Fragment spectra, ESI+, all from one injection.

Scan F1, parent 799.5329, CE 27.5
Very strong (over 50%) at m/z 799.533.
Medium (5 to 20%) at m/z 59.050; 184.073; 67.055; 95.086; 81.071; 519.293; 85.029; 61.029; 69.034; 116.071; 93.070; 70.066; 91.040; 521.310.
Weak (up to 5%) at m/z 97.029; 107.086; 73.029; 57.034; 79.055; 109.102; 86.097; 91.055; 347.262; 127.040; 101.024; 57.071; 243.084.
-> Fragments with one fitting formula: 127.040 C6H7O3+, 116.071 C5H10NO2+, 109.102 C8H13+, 107.086 C8H11+, 101.024 C4H5O3+, 97.029 C5H5O2+, 95.086 C7H11+, 93.070 C7H9+, 91.055 C7H7+, 91.040 C3H7O3+, 86.097 C5H12N+, 85.029 C4H5O2+, 81.071 C6H9+, 79.055 C6H7+, 73.029 C3H5O2+. Possible markers: 91.055 (benzyl or tropylium).

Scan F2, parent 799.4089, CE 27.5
Very strong (over 50%) at m/z 799.409 [C38H64NaO16+ (precursor)].
Strong (20 to 50%) at m/z 621.362 [C32H54NaO10+].
Medium (5 to 20%) at m/z 619.345 [C32H52NaO10+].
Weak (up to 5%) at m/z 331.100 [C12H20NaO9+]; 347.094; 185.042 [C6H10NaO5+]; 203.053 [C6H12NaO6+]; 622.369; 128.071; 81.071; 85.029; 475.304; 107.086; 169.048; 71.050; 201.037; 349.110; 473.289; 84.082; 91.055; 105.071; 113.022; 69.071; 119.086; 121.102; 141.053; 556.661; 695.221.
-> Tentative composition C38H64NaO16+.

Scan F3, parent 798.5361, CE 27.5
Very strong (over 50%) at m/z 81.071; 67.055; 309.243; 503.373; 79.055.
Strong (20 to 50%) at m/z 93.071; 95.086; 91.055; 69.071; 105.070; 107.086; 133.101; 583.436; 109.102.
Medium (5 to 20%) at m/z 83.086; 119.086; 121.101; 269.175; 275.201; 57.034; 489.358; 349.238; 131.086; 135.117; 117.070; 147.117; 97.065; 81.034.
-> Fragments with one fitting formula: 147.117 C11H15+, 135.117 C10H15+, 133.101 C10H13+, 131.086 C10H11+, 121.101 C9H13+, 119.086 C9H11+, 117.070 C9H9+, 109.102 C8H13+, 107.086 C8H11+, 105.070 C8H9+, 97.065 C6H9O+, 95.086 C7H11+, 93.071 C7H9+, 91.055 C7H7+, 83.086 C6H11+, 81.071 C6H9+, 81.034 C5H5O+, 79.055 C6H7+. Possible markers: 91.055 (benzyl or tropylium).

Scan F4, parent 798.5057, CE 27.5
Very strong (over 50%) at m/z 59.050 [C3H7O+]; 89.060 [C4H9O2+]; 103.076 [C5H11O2+]; 133.086 [C6H13O3+].
Strong (20 to 50%) at m/z 147.102 [C7H15O3+]; 87.045 [C4H7O2+].
Medium (5 to 20%) at m/z 177.112 [C8H17O4+]; 117.091 [C6H13O2+]; 73.066 [C4H9O+].
Weak (up to 5%) at m/z 131.071 [C6H11O3+]; 86.097; 73.029; 70.066; 175.097; 221.138; 136.062; 161.118.
-> C35H76NO18+; most likely C35H72O18 as [M+NH4]+. No structure assigned. Class: Organooxygen compounds.
Possible structures for C35H72O18 [M+NH4]+ (probability): COCCOCCOCCOCCOCCOCCOCCOCCOCCOCCOCCOCCOCCOCCOCCOCCOCCO (48%) | COCCOCCOCCOCCOCC(COCCOCCOCCOCCOC)(COCCOCCOCCOCCOC)COCC(O)CO (4%) | other (48%)

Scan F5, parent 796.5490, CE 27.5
Very strong (over 50%) at m/z 184.073 [C5H15NO4P+].
Strong (20 to 50%) at m/z 86.097 [C5H12N+]; 125.000 [C2H6O4P+].
Medium (5 to 20%) at m/z 60.082 [C3H10N+].
Weak (up to 5%) at m/z 98.985 [H4O4P+]; 71.074; 796.549 [C44H79NO9P+ (precursor)]; 104.107.
-> C44H79NO9P+; most likely C44H78NO9P as [M+H]+. No structure assigned. Class: Glycerophospholipids.

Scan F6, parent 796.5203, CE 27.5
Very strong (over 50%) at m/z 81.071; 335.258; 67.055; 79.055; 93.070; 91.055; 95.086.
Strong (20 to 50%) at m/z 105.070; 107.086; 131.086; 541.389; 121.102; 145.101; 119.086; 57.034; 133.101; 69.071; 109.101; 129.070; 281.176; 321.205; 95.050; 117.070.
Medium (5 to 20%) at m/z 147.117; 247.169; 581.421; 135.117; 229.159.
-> Fragments with one fitting formula: 147.117 C11H15+, 145.101 C11H13+, 135.117 C10H15+, 133.101 C10H13+, 131.086 C10H11+, 129.070 C10H9+, 121.102 C9H13+, 119.086 C9H11+, 117.070 C9H9+, 109.101 C8H13+, 107.086 C8H11+, 105.070 C8H9+, 95.086 C7H11+, 95.050 C6H7O+, 93.070 C7H9+, 91.055 C7H7+, 81.071 C6H9+, 79.055 C6H7+. Possible markers: 91.055 (benzyl or tropylium).

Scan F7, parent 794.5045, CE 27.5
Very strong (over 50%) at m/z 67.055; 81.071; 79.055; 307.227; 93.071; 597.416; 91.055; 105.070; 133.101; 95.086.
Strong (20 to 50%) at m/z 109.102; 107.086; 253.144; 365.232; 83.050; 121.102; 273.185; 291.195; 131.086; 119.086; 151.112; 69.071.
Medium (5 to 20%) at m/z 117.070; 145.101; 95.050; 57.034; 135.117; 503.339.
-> Fragments with one fitting formula: 151.112 C10H15O+, 145.101 C11H13+, 135.117 C10H15+, 133.101 C10H13+, 131.086 C10H11+, 121.102 C9H13+, 119.086 C9H11+, 117.070 C9H9+, 109.102 C8H13+, 107.086 C8H11+, 105.070 C8H9+, 95.086 C7H11+, 95.050 C6H7O+, 93.071 C7H9+, 91.055 C7H7+, 83.050 C5H7O+, 81.071 C6H9+, 79.055 C6H7+. Possible markers: 91.055 (benzyl or tropylium).

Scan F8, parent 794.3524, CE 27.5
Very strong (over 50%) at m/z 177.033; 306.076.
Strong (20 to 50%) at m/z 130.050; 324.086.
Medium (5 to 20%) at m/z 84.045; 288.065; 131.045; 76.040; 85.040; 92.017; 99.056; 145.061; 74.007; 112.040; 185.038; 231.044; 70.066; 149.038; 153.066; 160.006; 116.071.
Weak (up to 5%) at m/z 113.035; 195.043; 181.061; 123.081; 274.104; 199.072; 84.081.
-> Fragments with one fitting formula: 153.066 C7H9N2O2+, 145.061 C5H9N2O3+, 130.050 C5H8NO3+, 116.071 C5H10NO2+, 112.040 C5H6NO2+, 99.056 C4H7N2O+, 85.040 C3H5N2O+, 84.045 C4H6NO+, 76.040 C2H6NO2+. Possible markers: 84.045 (glutamate or glutamine fragment).

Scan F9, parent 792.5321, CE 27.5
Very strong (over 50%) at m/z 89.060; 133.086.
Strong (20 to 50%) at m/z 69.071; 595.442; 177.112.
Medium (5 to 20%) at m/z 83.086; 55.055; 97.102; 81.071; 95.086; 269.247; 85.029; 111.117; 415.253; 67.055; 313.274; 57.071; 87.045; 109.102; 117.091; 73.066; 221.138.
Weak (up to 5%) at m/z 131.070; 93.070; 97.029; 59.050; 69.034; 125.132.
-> Fragments with one fitting formula: 133.086 C6H13O3+, 117.091 C6H13O2+, 111.117 C8H15+, 109.102 C8H13+, 97.102 C7H13+, 95.086 C7H11+, 89.060 C4H9O2+, 87.045 C4H7O2+, 85.029 C4H5O2+, 83.086 C6H11+, 81.071 C6H9+. Possible markers: 133.086 (polyethylene glycol unit), 89.060 (polyethylene glycol unit).

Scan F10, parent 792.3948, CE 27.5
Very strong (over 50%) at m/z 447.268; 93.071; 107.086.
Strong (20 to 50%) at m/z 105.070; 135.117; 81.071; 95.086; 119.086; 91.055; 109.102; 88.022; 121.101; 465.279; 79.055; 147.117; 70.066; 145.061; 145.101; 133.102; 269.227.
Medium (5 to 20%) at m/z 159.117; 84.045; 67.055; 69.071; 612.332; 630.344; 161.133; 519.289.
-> Precursor loses C6H10O5 to 630.344, C6H12O6 to 612.332. Fragments with one fitting formula: 161.133 C12H17+, 159.117 C12H15+, 147.117 C11H15+, 145.101 C11H13+, 145.061 C5H9N2O3+, 135.117 C10H15+, 133.102 C10H13+, 121.101 C9H13+, 119.086 C9H11+, 109.102 C8H13+, 107.086 C8H11+, 105.070 C8H9+, 95.086 C7H11+, 93.071 C7H9+, 91.055 C7H7+, 84.045 C4H6NO+, 81.071 C6H9+, 79.055 C6H7+, 69.071 C5H9+. Possible markers: 91.055 (benzyl or tropylium), 84.045 (glutamate or glutamine fragment).

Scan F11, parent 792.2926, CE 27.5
Very strong (over 50%) at m/z 147.044 [C9H7O2+]; 160.097 [C7H14NO3+]; 142.086 [C7H12NO2+].
Strong (20 to 50%) at m/z 125.060 [C7H9O2+]; 119.049 [C8H7O+].
Medium (5 to 20%) at m/z 79.055 [C6H7+]; 98.061 [C5H8NO+]; 322.150 [C13H24NO8+]; 91.055 [C7H7+]; 309.097 [C15H17O7+].
Weak (up to 5%) at m/z 107.050 [C7H7O+]; 165.055 [C9H9O3+]; 81.034; 291.087; 116.071; 69.034; 70.066; 85.029; 80.050; 95.050; 124.076.
-> Tentative composition C34H50NO20+.

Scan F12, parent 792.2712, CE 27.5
Very strong (over 50%) at m/z 147.044 [C9H7O2+].
Strong (20 to 50%) at m/z 119.050 [C8H7O+].
Medium (5 to 20%) at m/z 91.055 [C7H7+]; 176.092 [C7H14NO4+].
Weak (up to 5%) at m/z 309.097 [C15H17O7+]; 140.071; 84.081; 165.055; 291.087; 158.081; 70.066; 81.034.
-> Tentative composition C37H46NO18+.

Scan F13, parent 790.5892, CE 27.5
Very strong (over 50%) at m/z 89.060 [C4H9O2+].
Strong (20 to 50%) at m/z 133.086 [C6H13O3+]; 57.071 [C4H9+]; 71.086 [C5H11+].
Medium (5 to 20%) at m/z 177.112 [C8H17O4+]; 85.102 [C6H13+]; 87.045 [C4H7O2+]; 73.066 [C4H9O+]; 117.091 [C6H13O2+]; 271.263 [C17H35O2+].
Weak (up to 5%) at m/z 221.139 [C10H21O5+]; 69.071 [C5H9+]; 184.073; 131.070; 99.117; 315.290; 55.055; 97.102; 83.086; 175.097; 183.212; 227.238; 111.118; 130.087; 161.118; 113.133; 790.587 [C39H84NO14+ (precursor)].
-> C39H84NO14+; most likely C39H80O14 as [M+NH4]+. No structure assigned. Class: Organooxygen compounds.
Possible structures for C39H80O14 [M+NH4]+ (probability): CCCCCCCCCCCCCOCCOCCOCCOCCOCCOCCOCCOCCOCCOCCOCCOCCOCCO (26%) | CC(C)CCCCCCCCCCOCCOCCOCCOCCOCCOCCOCCOCCOCCOCCOCCOCCOCCO (5%) | other (69%)

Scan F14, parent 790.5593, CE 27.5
Very strong (over 50%) at m/z 184.073 [C5H15NO4P+].
Strong (20 to 50%) at m/z 86.097 [C5H12N+]; 125.000 [C2H6O4P+].
Medium (5 to 20%) at m/z 60.082 [C3H10N+].
Weak (up to 5%) at m/z 71.074; 98.985 [H4O4P+]; 104.108; 790.559 [C42H81NO10P+ (precursor)].
-> A weak lead: PC 34:2;O2, C42H80NO10P, [M+H]+.

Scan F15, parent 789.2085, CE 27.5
Very strong (over 50%) at m/z 303.050 [C15H11O7+].
Medium (5 to 20%) at m/z 465.103 [C21H21O12+]; 85.029 [C4H5O2+].
Weak (up to 5%) at m/z 61.029 [C2H5O2+]; 91.040; 97.029; 137.024; 153.018; 229.050; 304.054; 257.045.
-> C33H41O22+; most likely C33H40O22 as [M+H]+. No structure assigned. Class: Flavonoids.
Possible structures for C33H40O22 [M+H]+ (probability): O=c1c(OC2OC(CO)C(O)C(O)C2OC2OC(CO)C(O)C(O)C2O)c(-c2ccc(O)c(O)c2)oc2cc(OC3OC(CO)C(O)C(O)C3O)cc(O)c12 (7%) | O=c1c(OC2OC(CO)C(O)C(O)C2O)c(-c2ccc(O)c(O)c2)oc2cc(OC3OC(CO)C(OC4OC(CO)C(O)C(O)C4O)C(O)C3O)cc(O)c12 (3%) | Quercetin 3-sophorotrioside, O=c1c(OC2OC(CO)C(O)C(O)C2OC2OC(CO)C(O)C(O)C2OC2OC(CO)C(O)C(O)C2O)c(-c2ccc(O)c(O)c2)oc2cc(O)cc(O)c12 (3%) | other (87%)

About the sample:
Study organism: Lycium chinense
Mass spectrometer: Q Exactive
Project: Reference metabolome of Lycium chinense, several tissues, redundant spectra removed
